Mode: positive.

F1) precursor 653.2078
429.1541 13 C23H25O8+
325.1430 9 C20H21O4+
307.1324 11
261.1123 31 C15H17O4+
243.1018 100 C15H15O3+
231.0496 17 C9H11O7+
225.0907 13 C15H13O2+
213.0566 14
203.1068 32 C13H15O2+
159.0292 16 C6H7O5+
145.0495 23 C6H9O4+
127.0392 83 C6H7O3+
109.0288 87 C6H5O2+
105.0187 21 C3H5O4+
103.0395 10 C4H7O3+
99.0446 30 C5H7O2+
97.0290 42 C5H5O2+
87.0083 24 C3H3O3+
85.0291 33 C4H5O2+
81.0342 41 C5H5O+
69.0343 17 C4H5O+
53.0395 24 C4H5+
Assignment: Ion C30H37O16+, likely [M+H]+ of C30H36O16; structure open. Estimated probability 0.87. Collision energy 27.5.

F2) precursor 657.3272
235.0602 5 C12H11O5+
217.0497 100 C12H9O4+
202.0263 28 C11H6O4+•
193.0495 4 C10H9O4+
189.0549 4 C11H9O3+
177.0547 7 C10H9O3+
174.0315 5
115.0544 4 C9H7+
105.0702 6 C8H9+
95.0859 5 C7H11+
93.0703 7 C7H9+
91.0548 7 C7H7+
81.0705 6 C6H9+
79.0549 5 C6H7+
67.0551 8 C5H7+
Assignment: Ion formula probably C36H49O11+. Estimated probability 0.61. Collision energy 27.5.

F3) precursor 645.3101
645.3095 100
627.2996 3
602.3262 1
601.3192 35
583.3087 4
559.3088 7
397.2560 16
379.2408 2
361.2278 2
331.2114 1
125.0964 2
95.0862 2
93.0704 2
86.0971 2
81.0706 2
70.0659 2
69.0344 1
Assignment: By mass alone: 125.0964 C8H13O+, 93.0704 C7H9+, 86.0971 C5H12N+. No confident formula. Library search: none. Collision energy 27.5.

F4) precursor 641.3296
641.3293 53 precursor
570.2557 17 C28H36N5O8+ (C4H9N lost)
542.2614 20 C27H36N5O7+ (C5H9NO lost)
536.2870 10 C29H38N5O5+
397.2085 11 C18H29N4O6+
373.2234 5
290.1498 12 C15H20N3O3+
274.1550 11 C15H20N3O2+
247.1445 5 C14H19N2O2+
245.1284 13 C14H17N2O2+
200.1071 5 C13H14NO+
174.1280 4 C12H16N+
155.0816 10 C7H11N2O2+
146.0601 45 C9H8NO+
136.0758 22 C8H10NO+
129.1025 58 C6H13N2O+
120.0812 11 C8H10N+
118.0655 35 C8H8N+
91.0549 15 C7H7+
84.0815 100 C5H10N+
72.0816 23 C4H10N+
55.0551 6 C4H7+
Assignment: Ion C32H45N6O8+, likely [M+H]+ of C32H44N6O8; structure open. Estimated probability 0.86. Collision energy 27.5.

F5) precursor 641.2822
623.2715 9 C32H39N4O9+ (H2O lost)
605.2606 5 C32H37N4O8+ (2 H2O lost)
317.1131 5 C16H17N2O5+
317.0658 6 C16H13O7+
289.1186 10 C15H17N2O4+
266.1394 34 C14H20NO4+
265.1185 100 C13H17N2O4+
248.1284 45 C14H18NO3+
238.1076 8 C12H16NO4+
230.1179 11 C14H16NO2+
220.0970 10 C12H14NO3+
206.1174 4 C12H16NO2+
205.0973 4 C11H13N2O2+
202.1227 5 C13H16NO+
178.0864 7 C10H12NO2+
164.0708 9 C9H10NO2+
136.0759 32 C8H10NO+
108.0813 13 C7H10N+
84.0815 5 C5H10N+
70.0660 4 C4H8N+
Assignment: Ion formula probably C32H41N4O10+. Estimated probability 0.57. Collision energy 27.5.

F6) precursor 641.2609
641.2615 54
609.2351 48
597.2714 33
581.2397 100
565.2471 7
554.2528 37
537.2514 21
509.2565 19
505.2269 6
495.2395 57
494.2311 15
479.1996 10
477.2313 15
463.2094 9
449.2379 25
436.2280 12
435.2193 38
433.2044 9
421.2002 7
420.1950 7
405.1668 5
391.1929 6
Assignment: Precursor loses CH4O to 609.2351, CO2 to 597.2714, C2H4O2 to 581.2397. Tentative formulas, best first: C35H37N4O8+, score 0.13. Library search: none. Collision energy 27.5.

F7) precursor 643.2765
643.2764 100 precursor
611.2498 15 C34H35N4O7+ (CH4O lost)
583.2556 28 C33H35N4O6+ (C2H4O2 lost)
579.2242 12 C33H31N4O6+ (C2H8O2 lost)
551.2309 6 C32H31N4O5+ (C3H8O3 lost)
523.2350 27
512.2426 7
508.2100 5
495.2405 6 C30H31N4O3+
479.2481 5
478.1970 4 C26H28N3O6+
467.2510 3
463.2183 4
449.2004 5 C30H27NO3+•
437.1990 4 C27H25N4O2+
425.1982 6 C26H25N4O2+
397.2013 4 C24H29O5+
379.1938 5 C27H25NO+•
369.2074 6
291.1956 4 C18H27O3+
81.0706 4 C6H9+
79.0552 4 C6H7+
Assignment: Ion formula probably C35H39N4O8+. Estimated probability 0.59. Collision energy 27.5.

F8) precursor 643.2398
643.2393 68 precursor
615.2454 13 C33H35N4O8+ (CO lost)
584.2216 7
583.2194 100 C32H31N4O7+ (C2H4O2 lost)
555.2244 31 C31H31N4O6+ (C3H4O3 lost)
496.1713 17 C25H26N3O8+
482.1523 4
481.1483 15 C24H23N3O8+•
469.1892 13
468.1797 18
467.1721 26
454.1586 5
453.1529 16 C23H23N3O7+•
452.1443 5
441.1933 35 C26H25N4O3+
440.1902 6
439.1357 15
426.1699 10 C27H24NO4+
425.1624 13 C25H21N4O3+
412.1540 5
411.1459 6
Assignment: Ion C34H35N4O9+, likely [M+H]+ of C34H34N4O9; structure open. Estimated probability 0.80. Collision energy 27.5.

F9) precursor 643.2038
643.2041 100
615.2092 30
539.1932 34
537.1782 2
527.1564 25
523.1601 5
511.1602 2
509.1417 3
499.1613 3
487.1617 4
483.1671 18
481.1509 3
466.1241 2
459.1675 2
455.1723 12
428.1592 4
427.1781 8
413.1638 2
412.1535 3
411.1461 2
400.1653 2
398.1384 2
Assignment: Precursor loses CO to 615.2092. Tentative formulas, best first: C33H31N4O10+, score 0.13. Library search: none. Collision energy 27.5.

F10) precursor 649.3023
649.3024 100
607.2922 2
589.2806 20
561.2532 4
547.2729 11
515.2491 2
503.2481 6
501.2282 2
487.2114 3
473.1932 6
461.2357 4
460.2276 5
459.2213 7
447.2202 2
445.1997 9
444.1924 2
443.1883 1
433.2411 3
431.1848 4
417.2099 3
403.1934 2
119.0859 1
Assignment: Precursor loses C2H4O2 to 589.2806. By mass alone: 119.0859 C9H11+. No confident formula. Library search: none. Collision energy 27.5.

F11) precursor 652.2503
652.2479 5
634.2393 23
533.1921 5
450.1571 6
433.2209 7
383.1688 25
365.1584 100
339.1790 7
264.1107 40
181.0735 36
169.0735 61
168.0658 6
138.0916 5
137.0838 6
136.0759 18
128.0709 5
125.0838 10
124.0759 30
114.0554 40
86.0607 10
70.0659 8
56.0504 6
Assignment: Precursor loses H2O to 634.2393. By mass alone: 168.0658 C8H10NO3+, 138.0916 C8H12NO+, 136.0759 C8H10NO+, 124.0759 C7H10NO+, 114.0554 C5H8NO2+, 86.0607 C4H8NO+. Often a marker: 136.0759 (tyrosine immonium); isomers are possible. Tentative formulas, best first: C33H38N3O11+, score 0.31. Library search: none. Collision energy 27.5.

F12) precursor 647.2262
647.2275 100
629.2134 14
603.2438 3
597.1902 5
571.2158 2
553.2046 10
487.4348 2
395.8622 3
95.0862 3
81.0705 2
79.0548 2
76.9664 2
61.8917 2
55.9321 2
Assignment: By mass alone: 81.0705 C6H9+, 79.0548 C6H7+. No confident formula. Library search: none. Collision energy 27.5.

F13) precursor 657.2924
657.2936 100 precursor
639.2842 2 C36H39N4O7+ (H2O lost)
625.2653 11 C35H37N4O7+ (CH4O lost)
611.2811 2
597.2791 4
593.2415 4 C34H33N4O6+ (C2H8O2 lost)
551.2550 2 C34H35N2O5+
549.2487 4 C32H37O8+
537.2507 3
531.2395 5
526.2587 11 C33H36NO5+
524.2416 5
511.2333 3
501.2268 2
498.2617 4 C27H36N3O6+
483.2408 3 C29H31N4O3+
477.2301 3 C30H29N4O2+
476.2217 2
463.2121 2 C28H31O6+
453.2298 7 C28H29N4O2+
439.2144 2 C27H27N4O2+
438.2076 3 C29H28NO3+
Assignment: Ion formula probably C36H41N4O8+. Estimated probability 0.51. Collision energy 27.5.

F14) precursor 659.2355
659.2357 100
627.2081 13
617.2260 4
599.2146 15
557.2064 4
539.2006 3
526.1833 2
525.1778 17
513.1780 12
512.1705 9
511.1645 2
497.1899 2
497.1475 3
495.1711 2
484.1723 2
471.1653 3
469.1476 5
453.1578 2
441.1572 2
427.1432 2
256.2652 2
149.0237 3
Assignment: Precursor loses C2H2O to 617.2260, C2H4O2 to 599.2146, C6H10O4 to 513.1780. Tentative formulas, best first: C34H35N4O10+, score 0.09. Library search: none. Collision energy 27.5.

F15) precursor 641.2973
641.3031 6 precursor
624.2914 4
623.2866 100 C36H39N4O6+ (H2O lost)
609.2704 10 C35H37N4O6+ (CH4O lost)
605.2767 19 C36H37N4O5+ (2 H2O lost)
591.2619 12 C35H35N4O5+ (CH6O2 lost)
579.2956 8
550.2574 16 C30H36N3O7+ (C6H5N lost)
549.2505 10 C33H33N4O4+ (C3H8O3 lost)
547.2707 16
545.2558 9
491.2461 5 C31H31N4O2+
487.2488 5
477.2293 15
475.2157 5
445.2484 4 C28H33N2O3+
434.2461 6
433.2409 7
431.2293 5 C22H31N4O5+
422.2450 6 C25H32N3O3+
421.2380 5 C27H33O4+
407.2215 6 C26H31O4+
Assignment: Ion C36H41N4O7+, likely [M+H]+ of C36H40N4O7; structure open. Estimated probability 0.87. Collision energy 27.5.

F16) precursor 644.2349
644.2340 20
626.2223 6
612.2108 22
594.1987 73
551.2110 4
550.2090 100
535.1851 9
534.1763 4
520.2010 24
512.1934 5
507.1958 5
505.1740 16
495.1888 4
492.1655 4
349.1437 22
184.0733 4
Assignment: Precursor loses CH4O to 612.2108. No confident formula. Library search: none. Collision energy 27.5.

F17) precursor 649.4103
437.3415 20 C30H45O2+
215.1797 13 C16H23+
203.1796 19 C15H23+
201.1637 15 C15H21+
195.0654 33 C10H11O4+
189.1639 20 C14H21+
177.1639 9 C13H21+
177.0548 100 C10H9O3+
175.1486 9 C13H19+
149.0599 8 C9H9O2+
147.1169 10 C11H15+
145.0285 44 C9H5O2+
135.1169 8 C10H15+
133.1013 12 C10H13+
121.1015 9 C9H13+
119.0859 16 C9H11+
117.0339 16 C8H5O+
109.1016 9 C8H13+
107.0860 12 C8H11+
105.0704 10 C8H9+
95.0861 17 C7H11+
81.0706 8 C6H9+
Assignment: [M+H]+ of C40H56O7; a weak lead is Eucalyptolic acid, COc1cc(C=CC(=O)OC2C(O)CC3(C)C(CCC4(C)C3CC=C3C5CC(C)(C)CCC5(C(=O)O)CCC34C)C2(C)C)ccc1O or something close to it. Estimated probability 0.52. Collision energy 27.5.

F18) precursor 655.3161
655.3167 46 precursor
599.2534 100 C29H45O9P2+ (C4H8 lost)
543.1909 63 C25H37O9P2+
487.1263 5
369.1825 26 C19H30O5P+
313.1200 49 C15H22O5P+
283.1096 9 C14H20O4P+
257.0576 9 C11H14O5P+
239.0465 4 C11H12O4P+
227.0469 30 C10H12O4P+
181.0260 76 C5H10O5P+
175.0156 51 C6H8O4P+
157.0762 4
147.1169 15 C11H15+
147.0807 8 C10H11O+
129.0701 13 C10H9+
128.0621 6
98.9846 6 H4O4P+
91.0549 7 C7H7+
83.0498 95 C5H7O+
57.0708 23 C4H9+
55.0551 22 C4H7+
Assignment: Ion formula probably C33H53O9P2+. Estimated probability 0.66. Collision energy 27.5.
Structure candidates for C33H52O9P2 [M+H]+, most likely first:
- CC(C)(C)c1ccc(OP(=O)(O)OCC2(CO)COP(=O)(Oc3ccc(C(C)(C)C)cc3C(C)(C)C)OC2)c(C(C)(C)C)c1 (in silico) 13%
- something else 87%

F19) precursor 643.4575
625.4460 26 C39H61O6+ (H2O lost)
611.2524 20
599.2859 21
581.2763 17
335.2580 35 C21H35O3+
291.1956 100 C18H27O3+
273.1852 42 C18H25O2+
135.0807 47 C9H11O+
131.0860 18 C10H11+
113.0602 32 C6H9O2+
109.0653 68 C7H9O+
107.0860 22 C8H11+
105.0705 27 C8H9+
95.0861 29 C7H11+
95.0498 49 C6H7O+
93.0705 41 C7H9+
91.0549 38 C7H7+
81.0707 51 C6H9+
79.0550 47 C6H7+
67.0551 62 C5H7+
57.0344 20 C3H5O+
55.0551 18 C4H7+
Assignment: Ion formula probably C39H63O7+. Estimated probability 0.89. Collision energy 27.5.

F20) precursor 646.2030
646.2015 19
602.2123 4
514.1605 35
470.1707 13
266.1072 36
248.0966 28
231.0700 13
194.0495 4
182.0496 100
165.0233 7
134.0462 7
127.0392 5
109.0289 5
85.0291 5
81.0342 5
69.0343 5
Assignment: Precursor loses C5H8O4 to 514.1605, C6H8O6 to 470.1707. By mass alone: 134.0462 C5H4N5+, 85.0291 C4H5O2+. Tentative formulas, best first: C24H42NO15P2+, score 0.31. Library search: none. Collision energy 27.5.

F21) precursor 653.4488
653.4474 7 precursor
625.4540 28 C33H61N4O7+ (CO lost)
472.3379 6 C24H46N3O6+
341.2437 12 C18H33N2O4+
313.2485 8 C17H33N2O3+
285.2174 5 C15H29N2O3+
228.1595 6 C12H22NO3+
100.1126 100 C6H14N+
86.0971 29 C5H12N+
58.0661 7 C3H8N+
Assignment: [M+H]+ of C34H60N4O8; a weak lead is Sporidesmolide II, CCC(C)C1N=C(O)C(C(C)C)OC(=O)C(CC(C)C)N(C)C(=O)C(C(C)C)N=C(O)C(C(C)C)OC(=O)C(CC(C)C)N=C1O or something close to it. Estimated probability 0.61. Collision energy 27.5.
Structure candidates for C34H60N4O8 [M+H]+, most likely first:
- Sporidesmolide II, CCC(C)C1N=C(O)C(C(C)C)OC(=O)C(CC(C)C)N(C)C(=O)C(C(C)C)N=C(O)C(C(C)C)OC(=O)C(CC(C)C)N=C1O 61%
- CC(C)CC1NC(=O)C(C(C)C)NC(=O)C(C(C)C)OC(=O)C(CC(C)C)N(C)C(=O)C(C(C)C)NC(=O)C(CC(C)C)OC1=O 8%
- something else 31%

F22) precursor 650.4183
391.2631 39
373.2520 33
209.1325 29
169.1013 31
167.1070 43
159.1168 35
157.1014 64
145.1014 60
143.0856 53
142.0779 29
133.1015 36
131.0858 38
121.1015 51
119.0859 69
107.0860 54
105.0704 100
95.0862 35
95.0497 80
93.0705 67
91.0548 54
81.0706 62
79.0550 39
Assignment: By mass alone: 169.1013 C13H13+, 167.1070 C10H15O2+, 159.1168 C12H15+, 157.1014 C12H13+, 145.1014 C11H13+, 143.0856 C11H11+, 133.1015 C10H13+, 131.0858 C10H11+, 121.1015 C9H13+, 119.0859 C9H11+, 107.0860 C8H11+, 105.0704 C8H9+, 95.0497 C6H7O+, 93.0705 C7H9+, 91.0548 C7H7+. Often a marker: 91.0548 (benzyl or tropylium); isomers are possible. Tentative formulas, best first: C36H61NO7P+, score 0.34. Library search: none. Collision energy 27.5.

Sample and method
Organism listed for the study: Ficus carica
Acquired on: Q Exactive
Study: Reference metabolome of Ficus carica, several tissues, redundant spectra removed
